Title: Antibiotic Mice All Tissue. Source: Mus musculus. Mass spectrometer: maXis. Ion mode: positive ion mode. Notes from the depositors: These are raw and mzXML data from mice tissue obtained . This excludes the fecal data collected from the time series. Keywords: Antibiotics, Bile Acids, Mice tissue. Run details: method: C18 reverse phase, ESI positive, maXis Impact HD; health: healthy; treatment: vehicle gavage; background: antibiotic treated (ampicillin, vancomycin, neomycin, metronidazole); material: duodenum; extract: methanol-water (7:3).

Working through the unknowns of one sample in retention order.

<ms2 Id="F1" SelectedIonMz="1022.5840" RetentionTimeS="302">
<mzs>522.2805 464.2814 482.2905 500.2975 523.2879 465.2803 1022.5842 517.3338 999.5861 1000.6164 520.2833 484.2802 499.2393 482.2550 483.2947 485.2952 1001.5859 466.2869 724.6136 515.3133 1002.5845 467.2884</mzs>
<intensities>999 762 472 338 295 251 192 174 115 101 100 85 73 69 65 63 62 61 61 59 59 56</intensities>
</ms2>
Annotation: Composition C52H90N2NaO12S2+; not identified further. What was isolated is the M+1 isotope of that ion.

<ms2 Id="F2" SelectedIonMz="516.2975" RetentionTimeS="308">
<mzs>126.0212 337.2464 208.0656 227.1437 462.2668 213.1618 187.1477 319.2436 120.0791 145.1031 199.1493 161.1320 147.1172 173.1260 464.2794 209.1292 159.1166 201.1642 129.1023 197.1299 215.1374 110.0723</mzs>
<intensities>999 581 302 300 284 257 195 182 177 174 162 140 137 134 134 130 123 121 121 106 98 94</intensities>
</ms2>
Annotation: Mass differences fit 3 H2O to 462.2668. Fragment formulas: 462.2668 C26H40NO4S+, 227.1437 C16H19O+, 213.1618 C16H21+, 126.0212 C2H8NO3S+. Likely Taurocholic acid, CC(CCC(=O)NCCS(=O)(=O)O)C1CCC2C3C(O)CC4CC(O)CCC4(C)C3CC(O)C12C or a close isomer (C26H45NO7S, [M+H]+).
Candidates for C26H45NO7S [M+H]+, with the chance of each: taurohyocholic acid, CC(CCC(=O)NCCS(=O)(=O)O)C1CCC2C3C(O)C(O)C4CC(O)CCC4(C)C3CCC12C: 0.07; CC(CCC(=O)NCCS(=O)(=O)O)C1CCC2C3(O)CCC4CC(O)CCC4(C)C3CC(O)C12C: 0.05; Taurocholic acid, CC(CCC(=O)NCCS(=O)(=O)O)C1CCC2C3C(O)CC4CC(O)CCC4(C)C3CC(O)C12C: 0.05; CC(CCC(=O)NCCS(=O)(=O)O)C1CCC2C3C(O)CC4CC(O)CCC4(C)C3C(O)CC12C: 0.03; other: 0.80

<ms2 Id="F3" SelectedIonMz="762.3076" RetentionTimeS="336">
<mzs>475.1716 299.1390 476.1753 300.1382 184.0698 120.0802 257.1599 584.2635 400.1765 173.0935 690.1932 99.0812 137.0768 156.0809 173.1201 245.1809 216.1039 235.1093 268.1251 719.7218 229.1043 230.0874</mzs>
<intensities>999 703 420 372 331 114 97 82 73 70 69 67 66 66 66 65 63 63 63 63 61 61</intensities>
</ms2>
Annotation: Fragments with one fitting formula: 156.0809 C11H10N+, 120.0802 C8H10N+, 99.0812 C6H11O+.

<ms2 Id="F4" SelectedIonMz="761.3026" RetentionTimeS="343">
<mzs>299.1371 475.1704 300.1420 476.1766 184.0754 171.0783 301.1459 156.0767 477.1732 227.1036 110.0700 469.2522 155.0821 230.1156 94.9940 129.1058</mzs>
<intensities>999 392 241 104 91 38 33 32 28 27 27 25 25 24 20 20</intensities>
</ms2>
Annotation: Tentative composition C39H45N4O12+.
Candidates for C39H44N4O12 [M+H]+, with the chance of each: Bilirubin glucuronide, C=CC1=C(C)C(=Cc2[nH]c(Cc3[nH]c(C=C4NC(=O)C(C)=C4C=C)c(C)c3CCC(=O)O)c(CCC(=O)OC3OC(C(=O)O)C(O)C(O)C3O)c2C)NC1=O: 0.30; mono(glucosyluronic acid)bilirubin, C=CC1=C(C)C(=Cc2[nH]c(Cc3[nH]c(C=C4NC(=O)C(C)=C4C=C)c(C)c3CCC(=O)OC3OC(C(=O)O)C(O)C(O)C3O)c(CCC(=O)O)c2C)NC1=O: 0.12; C=CC1=C(C)C(=Cc2[nH]c(Cc3[nH]c(C=C4NC(=O)C(C)=C4C=C)c(C)c3CCC(=O)O)c(CCC(=O)OC3C(O)OC(C(=O)O)C(O)C3O)c2C)NC1=O: 0.08; other: 0.50

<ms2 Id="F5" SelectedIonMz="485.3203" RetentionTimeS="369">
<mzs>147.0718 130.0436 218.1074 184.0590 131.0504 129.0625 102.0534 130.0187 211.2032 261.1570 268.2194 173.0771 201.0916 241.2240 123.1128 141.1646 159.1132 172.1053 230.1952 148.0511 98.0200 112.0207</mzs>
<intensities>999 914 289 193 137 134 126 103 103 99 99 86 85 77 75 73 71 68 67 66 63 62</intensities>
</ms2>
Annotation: Fragments with one fitting formula: 102.0534 C4H8NO2+.

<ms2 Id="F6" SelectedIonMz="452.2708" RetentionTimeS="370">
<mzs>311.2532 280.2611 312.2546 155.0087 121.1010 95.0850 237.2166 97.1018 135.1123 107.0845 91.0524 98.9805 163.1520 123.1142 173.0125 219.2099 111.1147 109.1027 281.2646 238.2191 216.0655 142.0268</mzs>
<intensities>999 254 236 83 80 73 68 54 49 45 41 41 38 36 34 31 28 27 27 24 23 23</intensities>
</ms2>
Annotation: Mass differences fit C2H8NO4P to 311.2532. Fragments with one fitting formula: 121.1010 C9H13+, 97.1018 C7H13+, 95.0850 C7H11+.

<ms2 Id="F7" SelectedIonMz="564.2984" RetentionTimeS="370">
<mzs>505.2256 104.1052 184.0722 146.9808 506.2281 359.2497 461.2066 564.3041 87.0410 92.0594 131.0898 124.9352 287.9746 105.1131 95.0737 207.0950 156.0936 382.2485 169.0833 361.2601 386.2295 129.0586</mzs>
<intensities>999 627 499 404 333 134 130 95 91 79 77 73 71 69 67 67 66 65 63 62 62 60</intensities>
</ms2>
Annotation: Mass differences fit C3H9N to 505.2256. Fragments with one fitting formula: 105.1131 C3H13N4+.

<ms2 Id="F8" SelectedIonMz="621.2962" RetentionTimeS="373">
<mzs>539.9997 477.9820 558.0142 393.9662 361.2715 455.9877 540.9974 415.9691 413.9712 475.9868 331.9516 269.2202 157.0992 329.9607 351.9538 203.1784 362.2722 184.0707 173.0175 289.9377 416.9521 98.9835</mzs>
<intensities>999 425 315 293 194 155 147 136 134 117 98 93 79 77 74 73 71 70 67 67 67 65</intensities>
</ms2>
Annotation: Peaks explained: 361.2715 C23H37O3+, 203.1784 C15H23+. Composition C29H50O12P+; not identified further. Much of the strong signal is not assigned to this ion.

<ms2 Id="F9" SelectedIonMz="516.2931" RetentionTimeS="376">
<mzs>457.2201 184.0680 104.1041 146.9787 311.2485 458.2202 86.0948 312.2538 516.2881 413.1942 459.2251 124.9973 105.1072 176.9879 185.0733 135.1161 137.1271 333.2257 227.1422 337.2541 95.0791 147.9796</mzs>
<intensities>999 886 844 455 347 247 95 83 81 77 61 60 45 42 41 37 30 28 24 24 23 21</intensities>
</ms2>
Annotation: Mass differences fit C3H9N to 457.2201. Fragments with one fitting formula: 86.0948 C5H12N+.

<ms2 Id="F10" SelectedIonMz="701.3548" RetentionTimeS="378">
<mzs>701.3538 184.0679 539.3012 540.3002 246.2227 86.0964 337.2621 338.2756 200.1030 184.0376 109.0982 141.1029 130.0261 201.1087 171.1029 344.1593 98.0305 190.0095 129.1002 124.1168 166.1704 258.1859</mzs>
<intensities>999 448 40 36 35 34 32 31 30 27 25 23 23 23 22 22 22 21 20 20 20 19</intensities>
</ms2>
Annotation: Fragments with one fitting formula: 141.1029 C7H13N2O+, 86.0964 C5H12N+.

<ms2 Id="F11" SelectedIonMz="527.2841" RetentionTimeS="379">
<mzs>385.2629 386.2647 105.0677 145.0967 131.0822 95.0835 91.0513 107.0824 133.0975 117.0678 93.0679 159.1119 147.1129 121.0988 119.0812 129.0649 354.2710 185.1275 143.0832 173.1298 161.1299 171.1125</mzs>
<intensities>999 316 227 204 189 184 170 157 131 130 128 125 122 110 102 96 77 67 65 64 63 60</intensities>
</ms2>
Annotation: Fragments with one fitting formula: 129.0649 C5H9N2O2+.

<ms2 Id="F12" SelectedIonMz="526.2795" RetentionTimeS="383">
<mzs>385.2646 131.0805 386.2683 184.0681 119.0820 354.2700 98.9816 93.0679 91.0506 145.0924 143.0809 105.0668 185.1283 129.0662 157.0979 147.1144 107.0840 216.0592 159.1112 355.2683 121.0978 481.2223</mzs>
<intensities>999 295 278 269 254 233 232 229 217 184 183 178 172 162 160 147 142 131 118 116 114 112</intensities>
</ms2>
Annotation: Mass differences fit C2H7N to 481.2223. Fragments with one fitting formula: 131.0805 C5H11N2O2+.

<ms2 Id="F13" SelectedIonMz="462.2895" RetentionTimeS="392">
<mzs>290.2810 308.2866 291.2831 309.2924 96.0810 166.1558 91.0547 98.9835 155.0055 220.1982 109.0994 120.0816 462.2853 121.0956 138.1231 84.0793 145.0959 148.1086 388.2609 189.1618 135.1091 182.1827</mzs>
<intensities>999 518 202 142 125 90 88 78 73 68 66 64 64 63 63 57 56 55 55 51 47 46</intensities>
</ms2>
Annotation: Fragments with one fitting formula: 121.0956 C4H13N2O2+, 96.0810 C6H10N+, 91.0547 C7H7+.

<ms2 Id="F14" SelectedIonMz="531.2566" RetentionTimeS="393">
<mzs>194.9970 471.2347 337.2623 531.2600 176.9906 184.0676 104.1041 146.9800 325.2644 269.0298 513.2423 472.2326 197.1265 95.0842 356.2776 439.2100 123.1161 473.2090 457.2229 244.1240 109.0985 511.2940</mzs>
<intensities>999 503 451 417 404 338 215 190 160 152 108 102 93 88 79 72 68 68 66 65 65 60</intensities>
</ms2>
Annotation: Mass differences fit H2O to 513.2423, C2H4O2 to 471.2347. Fragments with one fitting formula: 123.1161 C9H15+.

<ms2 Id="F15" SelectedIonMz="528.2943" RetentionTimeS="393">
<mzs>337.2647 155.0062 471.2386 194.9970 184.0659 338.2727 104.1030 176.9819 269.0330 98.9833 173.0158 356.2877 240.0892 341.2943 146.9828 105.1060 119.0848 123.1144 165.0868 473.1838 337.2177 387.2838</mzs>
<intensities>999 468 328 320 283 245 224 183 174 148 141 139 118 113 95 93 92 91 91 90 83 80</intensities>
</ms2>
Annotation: Fragments with one fitting formula: 119.0848 C9H11+.

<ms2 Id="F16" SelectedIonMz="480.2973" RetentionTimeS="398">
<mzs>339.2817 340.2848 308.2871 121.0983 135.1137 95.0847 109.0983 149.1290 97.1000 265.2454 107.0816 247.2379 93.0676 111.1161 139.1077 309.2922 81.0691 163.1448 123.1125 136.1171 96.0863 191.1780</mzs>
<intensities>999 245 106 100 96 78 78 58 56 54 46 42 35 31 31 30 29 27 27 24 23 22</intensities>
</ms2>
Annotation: Fragments with one fitting formula: 97.1000 C7H13+, 95.0847 C7H11+.

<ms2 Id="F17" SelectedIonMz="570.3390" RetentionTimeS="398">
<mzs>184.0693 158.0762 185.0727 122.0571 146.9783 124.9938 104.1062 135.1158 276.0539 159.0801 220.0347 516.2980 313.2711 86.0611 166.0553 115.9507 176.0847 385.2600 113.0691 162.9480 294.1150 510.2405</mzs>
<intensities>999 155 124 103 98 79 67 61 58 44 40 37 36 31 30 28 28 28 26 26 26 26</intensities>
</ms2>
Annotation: Fragments with one fitting formula: 135.1158 C10H15+, 104.1062 C5H14NO+.

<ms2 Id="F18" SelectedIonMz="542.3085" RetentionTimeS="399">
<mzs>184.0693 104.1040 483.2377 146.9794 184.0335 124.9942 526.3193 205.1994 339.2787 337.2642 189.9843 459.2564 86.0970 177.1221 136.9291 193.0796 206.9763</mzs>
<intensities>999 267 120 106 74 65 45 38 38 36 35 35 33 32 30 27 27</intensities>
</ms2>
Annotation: Tentative composition C24H49NO10P+. This ion alone may not settle the call.

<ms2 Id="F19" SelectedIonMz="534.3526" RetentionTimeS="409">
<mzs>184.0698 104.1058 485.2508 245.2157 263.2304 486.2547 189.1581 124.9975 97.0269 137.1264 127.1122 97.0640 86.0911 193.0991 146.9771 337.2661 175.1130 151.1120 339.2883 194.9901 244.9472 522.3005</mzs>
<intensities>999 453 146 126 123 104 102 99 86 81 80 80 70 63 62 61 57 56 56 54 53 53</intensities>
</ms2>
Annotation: Main product ions: 104.1058 C5H14NO+, 97.0269 C5H5O2+. Composition C27H53NO7P+; not identified further.

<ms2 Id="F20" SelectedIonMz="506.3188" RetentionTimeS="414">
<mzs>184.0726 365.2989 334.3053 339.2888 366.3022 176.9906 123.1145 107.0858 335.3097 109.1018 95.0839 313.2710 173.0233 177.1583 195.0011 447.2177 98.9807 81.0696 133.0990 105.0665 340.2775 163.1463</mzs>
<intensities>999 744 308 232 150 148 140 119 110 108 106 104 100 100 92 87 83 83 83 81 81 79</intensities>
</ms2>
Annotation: Mass differences fit C2H8NO4P to 365.2989. Tentative composition C25H49NO7P+. This scan alone may not settle the call.

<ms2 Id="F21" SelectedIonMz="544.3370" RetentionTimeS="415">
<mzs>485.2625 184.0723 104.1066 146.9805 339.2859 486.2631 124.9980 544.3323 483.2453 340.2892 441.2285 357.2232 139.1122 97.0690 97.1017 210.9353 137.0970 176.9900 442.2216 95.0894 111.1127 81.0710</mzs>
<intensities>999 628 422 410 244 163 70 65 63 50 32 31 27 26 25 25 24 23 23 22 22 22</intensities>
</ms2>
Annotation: Mass differences fit C3H9N to 485.2625. Fragments: 485.2625 C23H43NaO7P+, 146.9805 C2H5NaO4P+, 104.1066 C5H14NO+. Ion C26H52NNaO7P+, likely [M+Na]+ of C26H52NO7P; structure open.

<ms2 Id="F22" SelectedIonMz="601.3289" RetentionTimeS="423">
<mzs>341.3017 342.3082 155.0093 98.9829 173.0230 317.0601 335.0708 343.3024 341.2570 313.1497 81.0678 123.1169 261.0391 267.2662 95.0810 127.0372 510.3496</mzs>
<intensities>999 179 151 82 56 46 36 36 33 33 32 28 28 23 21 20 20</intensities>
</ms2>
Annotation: Fragments: 341.3017 C21H41O3+, 155.0093 C3H8O5P+, 98.9829 H4O4P+. Probably LPI 18:0, C27H53O12P, as [M+H]+.
